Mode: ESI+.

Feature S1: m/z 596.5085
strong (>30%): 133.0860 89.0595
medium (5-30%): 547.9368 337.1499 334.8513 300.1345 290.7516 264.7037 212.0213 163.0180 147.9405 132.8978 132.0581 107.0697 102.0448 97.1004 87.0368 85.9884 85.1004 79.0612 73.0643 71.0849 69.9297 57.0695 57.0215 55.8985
C32H70NO8+; most likely C32H66O8 as [M+NH4]+. No structure assigned. Likely class: Organooxygen compounds. It comes off at 22.4 min.
Assigned peaks: 57.0695: C4H9+; 71.0849: C5H11+; 73.0643: C4H9O+; 85.1004: C6H13+; 97.1004: C7H13+; 107.0697: C4H11O3+
Ranked candidates for C32H66O8 [M+NH4]+: CCCCCCCCCCCCCCCCCCOCCOCCOCCOCCOCCOCCOCCO (0.49); something else (0.51)

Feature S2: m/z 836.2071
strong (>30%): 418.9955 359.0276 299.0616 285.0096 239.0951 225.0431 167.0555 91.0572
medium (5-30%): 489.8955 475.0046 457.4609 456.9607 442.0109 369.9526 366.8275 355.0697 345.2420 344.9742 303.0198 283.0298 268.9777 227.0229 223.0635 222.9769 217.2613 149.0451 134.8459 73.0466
Reads as siloxane background ion. It comes off at 23.5 min.

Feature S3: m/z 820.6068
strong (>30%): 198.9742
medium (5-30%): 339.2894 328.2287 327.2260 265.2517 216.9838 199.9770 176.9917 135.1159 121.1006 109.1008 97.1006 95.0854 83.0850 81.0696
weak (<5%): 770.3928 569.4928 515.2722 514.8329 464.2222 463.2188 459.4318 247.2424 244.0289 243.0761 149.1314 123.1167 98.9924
Low-mass fragments fit 121.1006 C9H13+, 109.1008 C8H13+, 97.1006 C7H13+, 95.0854 C7H11+, 83.0850 C6H11+, 81.0696 C6H9+. No formula scored well. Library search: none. It comes off at 24.7 min.

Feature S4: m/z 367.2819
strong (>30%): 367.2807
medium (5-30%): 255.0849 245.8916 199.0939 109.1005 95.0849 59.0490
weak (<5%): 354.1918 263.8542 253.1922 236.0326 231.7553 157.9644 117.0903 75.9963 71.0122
Best ion formula, uncertain: C20H40NaO4+. It comes off at 21.8 min.
Assigned peaks: 59.0490: C3H7O+; 71.0122: C3H3O2+; 95.0849: C7H11+; 109.1005: C8H13+; 117.0903: C6H13O2+; 199.0939: C8H16NaO4+ loss of C12H24; 367.2807: C20H40NaO4+ (precursor)
Ranked candidates for C20H40O4 [M+Na]+: Solutol HS 15, CCCCCCC(O)CCCCCCCCCCC(=O)OCCO (0.14); 2-(2-hydroxyethoxy)ethyl hexadecanoate, CCCCCCCCCCCCCCCC(=O)OCCOCCO (0.05); 10,20-Dihydroxyeicosanoic acid, O=C(O)CCCCCCCCC(O)CCCCCCCCCCO (0.04); something else (0.77)

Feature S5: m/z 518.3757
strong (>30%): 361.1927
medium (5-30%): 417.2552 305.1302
Candidate ion formulas, none certain: C31H53NO3P+, score 0.28. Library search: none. It comes off at 22.1 min.

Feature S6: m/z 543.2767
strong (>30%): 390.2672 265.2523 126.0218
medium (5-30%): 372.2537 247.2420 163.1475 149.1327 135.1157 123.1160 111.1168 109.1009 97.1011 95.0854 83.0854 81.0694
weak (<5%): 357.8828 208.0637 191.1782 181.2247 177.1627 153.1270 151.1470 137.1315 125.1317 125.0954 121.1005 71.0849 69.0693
C23H47N2O8S2+; most likely C23H46N2O8S2 as [M+H]+. No structure assigned. It comes off at 24.9 min.
Assigned peaks: 69.0693: C5H9+; 71.0849: C5H11+; 81.0694: C6H9+; 83.0854: C6H11+; 95.0854: C7H11+; 97.1011: C7H13+; 109.1009: C8H13+; 111.1168: C8H15+; 121.1005: C9H13+; 123.1160: C9H15+; 126.0218: C2H8NO3S+; 135.1157: C10H15+; 137.1315: C10H17+; 149.1327: C11H17+; 163.1475: C12H19+; 177.1627: C13H21+; 191.1782: C14H23+; 247.2420: C18H31+; 265.2523: C18H33O+; 390.2672: C20H40NO4S+ loss of C3H7NO4S

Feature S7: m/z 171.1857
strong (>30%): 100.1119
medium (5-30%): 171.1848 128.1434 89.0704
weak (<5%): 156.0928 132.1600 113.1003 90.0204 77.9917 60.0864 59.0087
C10H23N2+; most likely C10H22N2 as [M+H]+. No structure assigned. It comes off at 24.6 min.
Assigned peaks: 100.1119: C6H14N+ loss of C4H9N; 128.1434: C8H18N+ loss of C2H5N; 171.1848: C10H23N2+ (precursor)

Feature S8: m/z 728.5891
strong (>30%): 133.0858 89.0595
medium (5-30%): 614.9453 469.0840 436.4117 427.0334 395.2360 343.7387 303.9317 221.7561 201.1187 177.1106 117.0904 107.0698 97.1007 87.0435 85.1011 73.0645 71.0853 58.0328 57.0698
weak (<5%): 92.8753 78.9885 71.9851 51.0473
[M+NH4]+ of C38H78O11; a weak lead is CCCCCCCCCCCCCCCCCCOCCOCCOCCOCCOCCOCCOCCOCCOCCOCCO or something close to it. Likely class: Organooxygen compounds. It comes off at 22.3 min.
Assigned peaks: 57.0698: C4H9+; 71.0853: C5H11+; 73.0645: C4H9O+; 85.1011: C6H13+; 87.0435: C4H7O2+; 97.1007: C7H13+; 107.0698: C4H11O3+; 117.0904: C6H13O2+
Ranked candidates for C38H78O11 [M+NH4]+: CCCCCCCCCCCCCCCCCCOCCOCCOCCOCCOCCOCCOCCOCCOCCOCCO (0.66); something else (0.34)

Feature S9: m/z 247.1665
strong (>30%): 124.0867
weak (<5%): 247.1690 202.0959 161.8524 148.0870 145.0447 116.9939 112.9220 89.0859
Best ion formula, uncertain: C12H19N6+. It comes off at 23.2 min.
Assigned peaks: 124.0867: C6H10N3+ loss of C6H9N3; 148.0870: C8H10N3+ loss of C4H9N3; 247.1690: C12H19N6+ (precursor)

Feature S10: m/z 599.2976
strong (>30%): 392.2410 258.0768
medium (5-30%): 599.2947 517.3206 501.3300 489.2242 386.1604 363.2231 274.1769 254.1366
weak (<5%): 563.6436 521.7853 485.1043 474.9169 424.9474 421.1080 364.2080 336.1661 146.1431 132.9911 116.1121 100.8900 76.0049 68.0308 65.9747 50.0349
Best ion formula, uncertain: C27H48N2NaO9S+. It comes off at 23.4 min.
Assigned peaks: 254.1366: C11H21NNaO4+; 258.0768: C9H17NNaO4S+; 274.1769: C15H25NNaO2+; 386.1604: C16H29NNaO6S+; 501.3300: C27H46N2NaO5+ loss of H2O4S; 599.2947: C27H48N2NaO9S+ (precursor)

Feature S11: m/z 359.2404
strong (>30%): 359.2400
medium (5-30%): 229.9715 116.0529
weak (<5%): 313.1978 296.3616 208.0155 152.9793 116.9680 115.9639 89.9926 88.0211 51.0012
Ion formula C17H36NaO6+; adduct and structure open. This ion alone may not settle the call. It comes off at 23.3 min.

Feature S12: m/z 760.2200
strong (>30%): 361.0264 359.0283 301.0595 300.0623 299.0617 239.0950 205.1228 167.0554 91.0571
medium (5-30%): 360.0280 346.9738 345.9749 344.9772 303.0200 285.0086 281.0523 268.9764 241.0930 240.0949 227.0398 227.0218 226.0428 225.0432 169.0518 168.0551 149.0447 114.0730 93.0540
Reads as siloxane background ion. It comes off at 21.8 min.

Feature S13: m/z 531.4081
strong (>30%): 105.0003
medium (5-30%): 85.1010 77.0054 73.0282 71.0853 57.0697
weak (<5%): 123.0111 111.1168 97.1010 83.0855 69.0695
[M+H]+ of C30H58O5S; probably CCCCCCCCCCCCOC(=O)CCSCCC(=O)OCCCCCCC(O)CCCCC or a near isomer. Likely class: Carboxylic acids and derivatives. It comes off at 23.2 min.
Assigned peaks: 57.0697: C4H9+; 71.0853: C5H11+; 73.0282: C3H5O2+; 77.0054: C2H5OS+; 85.1010: C6H13+; 105.0003: C3H5O2S+; 123.0111: C3H7O3S+
Ranked candidates for C30H58O5S [M+H]+: Didodecyl 3,3'-sulphinylbispropionate, CCCCCCCCCCCCOC(=O)CC[S+]([O-])CCC(=O)OCCCCCCCCCCCC (0.30); CCCCCCCCCCCCOC(=O)CCSCCC(=O)OCCCCCCC(O)CCCCC (0.05); CCCCCCCCCCCCOC(=O)CCSCC(O)C(=O)OCCCCCCCCCCCC (0.04); CC(C)CCCCCCCCCOC(=O)CC[S+]([O-])CCC(=O)OCCCCCCCCCC(C)C (in silico) (0.03); CCCCCCCCCCCCOC(=O)CCSCCC(=O)OCCCCCCCCCCCCO (in silico) (0.03); something else (0.55)

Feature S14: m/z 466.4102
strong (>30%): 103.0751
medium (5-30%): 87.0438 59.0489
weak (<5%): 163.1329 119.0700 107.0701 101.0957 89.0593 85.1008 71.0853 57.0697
Best ion formula, uncertain: C25H56NO6+. This spectrum alone may not be enough to confirm it. It comes off at 21.9 min.
Assigned peaks: 59.0489: C3H7O+; 87.0438: C4H7O2+; 103.0751: C5H11O2+; 119.0700: C5H11O3+

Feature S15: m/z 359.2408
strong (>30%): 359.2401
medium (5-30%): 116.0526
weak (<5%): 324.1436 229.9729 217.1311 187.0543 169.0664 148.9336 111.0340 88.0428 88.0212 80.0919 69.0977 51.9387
Best ion formula, uncertain: C17H36NaO6+. This ion alone may not settle the call. It comes off at 24.2 min.

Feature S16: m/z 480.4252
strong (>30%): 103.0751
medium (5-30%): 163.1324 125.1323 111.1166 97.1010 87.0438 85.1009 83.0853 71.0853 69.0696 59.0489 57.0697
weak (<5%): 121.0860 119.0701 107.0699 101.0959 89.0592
Best ion formula, uncertain: C26H58NO6+. It comes off at 21.8 min.
Assigned peaks: 57.0697: C4H9+; 59.0489: C3H7O+; 69.0696: C5H9+; 71.0853: C5H11+; 83.0853: C6H11+; 85.1009: C6H13+; 87.0438: C4H7O2+; 97.1010: C7H13+; 103.0751: C5H11O2+; 111.1166: C8H15+; 125.1323: C9H17+; 163.1324: C8H19O3+

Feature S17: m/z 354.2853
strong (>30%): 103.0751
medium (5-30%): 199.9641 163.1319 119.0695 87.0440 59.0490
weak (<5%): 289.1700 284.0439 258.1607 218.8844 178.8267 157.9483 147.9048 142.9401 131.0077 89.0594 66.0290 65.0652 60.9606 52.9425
Low-mass fragments fit 103.0751 C5H11O2+, 87.0440 C4H7O2+, 59.0490 C3H7O+. No formula scored well. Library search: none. It comes off at 22.4 min.

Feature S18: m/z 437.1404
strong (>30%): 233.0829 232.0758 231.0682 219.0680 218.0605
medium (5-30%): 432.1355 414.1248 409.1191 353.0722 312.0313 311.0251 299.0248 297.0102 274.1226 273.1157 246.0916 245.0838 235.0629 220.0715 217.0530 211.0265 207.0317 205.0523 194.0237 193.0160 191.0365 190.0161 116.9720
Candidate ion formulas, none certain: C28H22ClN2O+, score 0.23. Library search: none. It comes off at 24.9 min.

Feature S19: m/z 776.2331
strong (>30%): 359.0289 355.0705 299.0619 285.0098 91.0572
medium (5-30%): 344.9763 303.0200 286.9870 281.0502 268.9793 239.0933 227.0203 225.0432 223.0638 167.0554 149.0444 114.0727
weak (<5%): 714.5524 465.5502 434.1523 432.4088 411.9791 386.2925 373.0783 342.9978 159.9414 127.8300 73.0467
Reads as siloxane background ion. It comes off at 22.8 min.

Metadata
Source given for the study: environmental samples
MS platform: Q Exactive
Preparation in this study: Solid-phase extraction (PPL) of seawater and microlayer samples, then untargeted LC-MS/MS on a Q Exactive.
Extract: solid-phase extraction (PPL)
Setting: seaspray mesocosm
Material: filter
Data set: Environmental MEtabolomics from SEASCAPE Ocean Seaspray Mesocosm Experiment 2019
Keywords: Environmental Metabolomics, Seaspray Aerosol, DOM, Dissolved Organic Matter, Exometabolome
